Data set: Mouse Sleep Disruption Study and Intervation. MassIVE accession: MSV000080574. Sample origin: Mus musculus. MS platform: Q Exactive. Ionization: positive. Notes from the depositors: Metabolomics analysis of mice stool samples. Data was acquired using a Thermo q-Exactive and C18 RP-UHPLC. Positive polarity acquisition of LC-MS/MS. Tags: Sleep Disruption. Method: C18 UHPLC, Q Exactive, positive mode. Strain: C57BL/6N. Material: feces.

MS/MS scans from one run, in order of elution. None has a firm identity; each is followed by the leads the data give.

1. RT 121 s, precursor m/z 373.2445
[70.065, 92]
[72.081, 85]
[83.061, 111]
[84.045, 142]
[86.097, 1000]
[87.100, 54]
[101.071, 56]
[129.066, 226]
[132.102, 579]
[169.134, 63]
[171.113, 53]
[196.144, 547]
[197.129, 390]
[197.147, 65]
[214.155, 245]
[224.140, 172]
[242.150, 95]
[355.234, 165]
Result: Tentatively Gln-Leu-Ile, CCC(C)C(NC(=O)C(CC(C)C)NC(=O)C(N)CCC(N)=O)C(=O)O or a related isomer (C17H32N4O5, [M+H]+). Confidence 0.52.
Structure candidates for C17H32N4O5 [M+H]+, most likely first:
  Gln-Ile-Leu, CCC(C)C(NC(=O)C(N)CCC(N)=O)C(=O)NC(CC(C)C)C(=O)O, p=8%
  Gln-Leu-Ile, CCC(C)C(NC(=O)C(CC(C)C)NC(=O)C(N)CCC(N)=O)C(=O)O, p=5%
  Gln-Leu-Leu, CC(C)CC(NC(=O)C(CC(C)C)NC(=O)C(N)CCC(N)=O)C(=O)O, p=5%
  something else, p=82%

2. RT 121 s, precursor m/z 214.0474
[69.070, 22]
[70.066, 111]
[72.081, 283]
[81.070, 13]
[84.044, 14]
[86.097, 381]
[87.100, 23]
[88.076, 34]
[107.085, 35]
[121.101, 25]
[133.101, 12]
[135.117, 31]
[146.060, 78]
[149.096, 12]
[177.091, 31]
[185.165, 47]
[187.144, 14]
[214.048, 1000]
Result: Best ion formula, uncertain: C10H9NNaO3+.

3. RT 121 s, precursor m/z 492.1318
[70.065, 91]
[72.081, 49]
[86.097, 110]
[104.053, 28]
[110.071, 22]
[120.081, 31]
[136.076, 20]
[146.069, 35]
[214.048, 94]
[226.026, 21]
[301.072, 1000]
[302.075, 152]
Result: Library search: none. No formula scored well. Small ions: 86.097 C5H12N+, 70.065 C4H8N+.

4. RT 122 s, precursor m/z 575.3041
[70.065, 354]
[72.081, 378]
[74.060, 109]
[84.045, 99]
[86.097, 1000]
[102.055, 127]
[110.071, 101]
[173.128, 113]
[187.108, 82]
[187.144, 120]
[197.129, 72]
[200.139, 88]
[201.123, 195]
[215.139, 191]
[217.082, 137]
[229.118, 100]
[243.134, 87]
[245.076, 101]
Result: Best ion formula, uncertain: C24H43N6O10+. Another ion of the same compound would help confirm this. Confidence 0.65.

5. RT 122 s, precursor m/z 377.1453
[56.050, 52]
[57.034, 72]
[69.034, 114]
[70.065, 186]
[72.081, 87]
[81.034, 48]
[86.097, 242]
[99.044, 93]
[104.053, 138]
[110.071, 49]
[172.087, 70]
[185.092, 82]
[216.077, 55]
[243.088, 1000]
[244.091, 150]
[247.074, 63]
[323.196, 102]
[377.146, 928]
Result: Likely Riboflavin, Cc1cc2nc3c(=O)[nH]c(=O)nc-3n(CC(O)C(O)C(O)CO)c2cc1C (C17H20N4O6, [M+H]+). Likely class: Pteridines and derivatives. Confidence 0.81.
Structure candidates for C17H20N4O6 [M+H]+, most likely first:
  Riboflavin, Cc1cc2nc3c(=O)[nH]c(=O)nc-3n(CC(O)C(O)C(O)CO)c2cc1C, p=81%
  Cc1cc2nc3[nH]c(=O)n(CC(O)C(O)C(O)CO)c(=O)c3nc2cc1C, p=4%
  something else, p=15%

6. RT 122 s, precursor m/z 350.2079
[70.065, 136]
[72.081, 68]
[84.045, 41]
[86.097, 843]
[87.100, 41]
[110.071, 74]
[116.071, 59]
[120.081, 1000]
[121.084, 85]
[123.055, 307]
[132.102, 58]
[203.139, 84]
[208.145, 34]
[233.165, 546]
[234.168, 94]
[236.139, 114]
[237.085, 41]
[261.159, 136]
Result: Tentatively Leu-Ala-Phe, CC(C)CC(N)C(=O)NC(C)C(=O)NC(Cc1ccccc1)C(=O)O or a related isomer (C18H27N3O4, [M+H]+). Likely class: Polypeptides. Confidence 0.52.

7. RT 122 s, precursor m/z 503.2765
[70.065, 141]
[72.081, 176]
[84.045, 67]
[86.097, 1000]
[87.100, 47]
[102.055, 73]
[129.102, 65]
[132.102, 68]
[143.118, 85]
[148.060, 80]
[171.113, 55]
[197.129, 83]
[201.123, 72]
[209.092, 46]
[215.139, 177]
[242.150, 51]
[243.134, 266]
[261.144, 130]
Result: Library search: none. No formula scored well. Small ions: 102.055 C4H8NO2+, 86.097 C5H12N+, 84.045 C4H6NO+, 72.081 C4H10N+, 70.065 C4H8N+.

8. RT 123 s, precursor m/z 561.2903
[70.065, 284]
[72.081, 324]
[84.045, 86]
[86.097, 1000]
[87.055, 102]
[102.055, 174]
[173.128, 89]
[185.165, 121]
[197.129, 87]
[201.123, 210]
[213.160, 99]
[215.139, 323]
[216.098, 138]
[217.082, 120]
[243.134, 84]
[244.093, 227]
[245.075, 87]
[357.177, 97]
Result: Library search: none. No formula scored well. Small ions: 102.055 C4H8NO2+, 87.055 C3H7N2O+, 86.097 C5H12N+, 72.081 C4H10N+, 70.065 C4H8N+.

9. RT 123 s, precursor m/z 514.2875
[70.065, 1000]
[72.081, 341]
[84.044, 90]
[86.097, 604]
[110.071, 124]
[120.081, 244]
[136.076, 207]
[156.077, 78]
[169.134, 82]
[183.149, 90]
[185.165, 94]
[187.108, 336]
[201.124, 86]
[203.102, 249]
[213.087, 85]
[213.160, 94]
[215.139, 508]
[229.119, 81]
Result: Best ion formula, uncertain: C23H40N5O8+. Confidence 0.69.

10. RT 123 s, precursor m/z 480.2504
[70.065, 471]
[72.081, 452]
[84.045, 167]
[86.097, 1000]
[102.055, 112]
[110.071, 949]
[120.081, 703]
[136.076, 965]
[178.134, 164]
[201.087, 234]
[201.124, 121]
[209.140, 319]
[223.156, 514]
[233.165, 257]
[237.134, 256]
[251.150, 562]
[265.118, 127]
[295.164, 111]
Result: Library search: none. No formula scored well. Small ions: 102.055 C4H8NO2+, 86.097 C5H12N+, 84.045 C4H6NO+, 72.081 C4H10N+, 70.065 C4H8N+.

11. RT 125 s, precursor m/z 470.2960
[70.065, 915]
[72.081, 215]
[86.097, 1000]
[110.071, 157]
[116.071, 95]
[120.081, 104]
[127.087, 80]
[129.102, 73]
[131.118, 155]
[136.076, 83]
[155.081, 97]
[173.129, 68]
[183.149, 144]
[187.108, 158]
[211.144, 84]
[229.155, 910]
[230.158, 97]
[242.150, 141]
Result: Tentatively CCC(C)C(NC(=O)C1CCCN1C(=O)C(CCC(N)=O)NC(=O)C(N)CC(C)C)C(=O)O or a related isomer (C22H39N5O6, [M+H]+). Confidence 0.52.

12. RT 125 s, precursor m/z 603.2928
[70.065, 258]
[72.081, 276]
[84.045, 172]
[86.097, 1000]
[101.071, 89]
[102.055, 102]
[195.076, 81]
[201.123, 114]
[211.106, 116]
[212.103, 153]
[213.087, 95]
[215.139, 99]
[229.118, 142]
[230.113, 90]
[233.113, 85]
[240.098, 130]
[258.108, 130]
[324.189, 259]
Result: Tentatively trp-pro, NC(Cc1c[nH]c2ccccc12)C(=O)N1CCCC1C(=O)O or a related isomer (C16H19N3O3, [2M+H]+). Another ion of the same compound would help confirm this. Confidence 0.52.

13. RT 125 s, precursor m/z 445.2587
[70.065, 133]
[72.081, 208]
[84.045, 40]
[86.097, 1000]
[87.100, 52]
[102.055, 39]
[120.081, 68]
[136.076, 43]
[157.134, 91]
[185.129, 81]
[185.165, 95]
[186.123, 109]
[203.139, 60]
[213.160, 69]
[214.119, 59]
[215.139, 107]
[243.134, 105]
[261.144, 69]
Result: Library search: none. No formula scored well. Small ions: 157.134 C8H17N2O+, 86.097 C5H12N+, 72.081 C4H10N+, 70.065 C4H8N+.

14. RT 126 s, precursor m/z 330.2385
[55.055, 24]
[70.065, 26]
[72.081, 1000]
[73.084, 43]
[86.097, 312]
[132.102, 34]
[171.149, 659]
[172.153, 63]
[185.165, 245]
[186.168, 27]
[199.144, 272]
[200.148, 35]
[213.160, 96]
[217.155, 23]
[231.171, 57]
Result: Likely formula C16H31N3O4 ([M+H]+, ion C16H32N3O4+). Confidence 0.98.
Structure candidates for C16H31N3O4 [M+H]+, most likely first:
  Val-Val-Leu, CC(C)CC(NC(=O)C(NC(=O)C(N)C(C)C)C(C)C)C(=O)O, p=29%
  Val-Val-Ile, CCC(C)C(NC(=O)C(NC(=O)C(N)C(C)C)C(C)C)C(=O)O, p=18%
  something else, p=53%

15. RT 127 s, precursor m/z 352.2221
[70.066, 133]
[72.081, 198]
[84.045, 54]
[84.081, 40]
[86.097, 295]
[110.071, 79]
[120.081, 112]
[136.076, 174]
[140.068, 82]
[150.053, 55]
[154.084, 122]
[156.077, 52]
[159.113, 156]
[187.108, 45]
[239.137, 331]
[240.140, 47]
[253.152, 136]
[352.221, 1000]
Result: Likely formula C16H31N3O4 ([M+Na]+, ion C16H31N3NaO4+). Confidence 0.74.
Structure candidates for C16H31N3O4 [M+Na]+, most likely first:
  Val-Val-Ile, CCC(C)C(NC(=O)C(NC(=O)C(N)C(C)C)C(C)C)C(=O)O, p=10%
  Val-Val-Leu, CC(C)CC(NC(=O)C(NC(=O)C(N)C(C)C)C(C)C)C(=O)O, p=3%
  something else, p=87%

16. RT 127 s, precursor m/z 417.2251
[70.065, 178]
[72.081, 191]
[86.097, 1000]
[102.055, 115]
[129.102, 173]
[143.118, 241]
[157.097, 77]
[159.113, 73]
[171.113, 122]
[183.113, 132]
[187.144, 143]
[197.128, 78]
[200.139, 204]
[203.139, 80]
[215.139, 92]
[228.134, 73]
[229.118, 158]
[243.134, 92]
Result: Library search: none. No formula scored well. Small ions: 102.055 C4H8NO2+, 86.097 C5H12N+, 72.081 C4H10N+, 70.065 C4H8N+.

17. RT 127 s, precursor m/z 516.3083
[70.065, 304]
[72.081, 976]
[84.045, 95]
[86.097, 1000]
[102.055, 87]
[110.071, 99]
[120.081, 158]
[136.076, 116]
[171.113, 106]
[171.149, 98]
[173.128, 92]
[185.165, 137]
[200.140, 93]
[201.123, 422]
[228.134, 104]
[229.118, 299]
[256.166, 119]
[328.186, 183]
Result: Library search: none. No formula scored well. Small ions: 136.076 C8H10NO+, 86.097 C5H12N+, 84.045 C4H6NO+, 72.081 C4H10N+, 70.065 C4H8N+.

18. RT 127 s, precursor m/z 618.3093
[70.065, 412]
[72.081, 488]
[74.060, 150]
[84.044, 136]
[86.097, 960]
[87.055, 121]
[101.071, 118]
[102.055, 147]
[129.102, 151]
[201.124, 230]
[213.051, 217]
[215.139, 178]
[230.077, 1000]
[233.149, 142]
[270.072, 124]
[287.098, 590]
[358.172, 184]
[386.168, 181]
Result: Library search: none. No formula scored well. Small ions: 102.055 C4H8NO2+, 86.097 C5H12N+, 74.060 C3H8NO+, 72.081 C4H10N+, 70.065 C4H8N+.

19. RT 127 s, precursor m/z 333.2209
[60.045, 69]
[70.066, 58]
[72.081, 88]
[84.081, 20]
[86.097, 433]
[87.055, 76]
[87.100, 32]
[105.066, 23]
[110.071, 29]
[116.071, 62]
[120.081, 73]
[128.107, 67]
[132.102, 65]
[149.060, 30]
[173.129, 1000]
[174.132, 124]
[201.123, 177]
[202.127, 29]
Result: Likely formula C15H29N3O5 ([M+H]+, ion C15H30N3O5+). What was isolated is the M+1 isotope of that ion. Confidence 0.92.

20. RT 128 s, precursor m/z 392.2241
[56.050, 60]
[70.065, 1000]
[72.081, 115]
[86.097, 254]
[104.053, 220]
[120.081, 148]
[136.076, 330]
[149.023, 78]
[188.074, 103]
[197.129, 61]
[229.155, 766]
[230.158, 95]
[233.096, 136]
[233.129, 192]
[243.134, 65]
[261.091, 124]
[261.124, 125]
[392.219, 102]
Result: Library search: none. No formula scored well. Small ions: 86.097 C5H12N+, 72.081 C4H10N+, 70.065 C4H8N+, 56.050 C3H6N+.

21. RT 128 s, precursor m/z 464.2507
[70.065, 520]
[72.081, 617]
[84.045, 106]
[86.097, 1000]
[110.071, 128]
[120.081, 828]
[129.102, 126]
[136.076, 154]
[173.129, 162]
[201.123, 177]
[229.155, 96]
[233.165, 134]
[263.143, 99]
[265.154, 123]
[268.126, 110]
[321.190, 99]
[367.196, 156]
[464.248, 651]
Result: Best ion formula, uncertain: C20H35N5NaO6+. Another ion of the same compound would help confirm this. Confidence 0.67.

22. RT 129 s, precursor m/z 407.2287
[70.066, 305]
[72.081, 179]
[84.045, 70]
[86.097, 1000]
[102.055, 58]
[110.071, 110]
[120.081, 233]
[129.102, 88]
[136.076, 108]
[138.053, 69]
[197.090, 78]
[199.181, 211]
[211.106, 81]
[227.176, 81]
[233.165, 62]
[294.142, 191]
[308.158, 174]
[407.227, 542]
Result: Likely formula C20H30N4O5 ([M+H]+, ion C20H31N4O5+). This scan alone may not settle the call. Confidence 0.85.
Structure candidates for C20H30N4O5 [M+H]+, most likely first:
  Ile-Gln-Phe, CCC(C)C(N)C(=O)NC(CCC(N)=O)C(=O)NC(Cc1ccccc1)C(=O)O, p=29%
  Leu-Gln-Phe, CC(C)CC(N)C(=O)NC(CCC(N)=O)C(=O)NC(Cc1ccccc1)C(=O)O, p=9%
  something else, p=62%

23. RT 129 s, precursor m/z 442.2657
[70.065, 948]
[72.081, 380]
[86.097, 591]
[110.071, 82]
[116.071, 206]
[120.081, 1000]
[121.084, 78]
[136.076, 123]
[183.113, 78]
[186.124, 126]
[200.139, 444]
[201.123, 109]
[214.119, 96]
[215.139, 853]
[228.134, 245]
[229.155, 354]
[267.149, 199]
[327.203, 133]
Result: Likely formula C20H35N5O6 ([M+H]+, ion C20H36N5O6+). This scan alone may not settle the call. Confidence 0.92.

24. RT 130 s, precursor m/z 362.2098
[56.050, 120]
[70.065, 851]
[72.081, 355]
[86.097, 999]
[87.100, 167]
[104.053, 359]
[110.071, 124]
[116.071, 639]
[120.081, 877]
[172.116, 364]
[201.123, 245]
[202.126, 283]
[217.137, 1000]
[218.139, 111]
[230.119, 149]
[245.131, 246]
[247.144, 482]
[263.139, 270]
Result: Likely formula C16H31N3O4S ([M+H]+, ion C16H32N3O4S+). Confidence 0.82.
Structure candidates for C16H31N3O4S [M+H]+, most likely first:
  Met-Ile-Val, CCC(C)C(NC(=O)C(N)CCSC)C(=O)NC(C(=O)O)C(C)C, p=11%
  Met-Leu-Val, CSCCC(N)C(=O)NC(CC(C)C)C(=O)NC(C(=O)O)C(C)C, p=9%
  something else, p=80%

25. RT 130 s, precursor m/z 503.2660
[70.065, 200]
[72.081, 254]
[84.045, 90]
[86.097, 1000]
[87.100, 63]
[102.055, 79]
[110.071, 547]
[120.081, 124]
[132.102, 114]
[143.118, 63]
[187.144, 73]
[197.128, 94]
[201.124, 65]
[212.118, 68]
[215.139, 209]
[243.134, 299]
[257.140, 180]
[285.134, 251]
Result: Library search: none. No formula scored well. Small ions: 132.102 C6H14NO2+, 86.097 C5H12N+, 84.045 C4H6NO+, 72.081 C4H10N+, 70.065 C4H8N+.
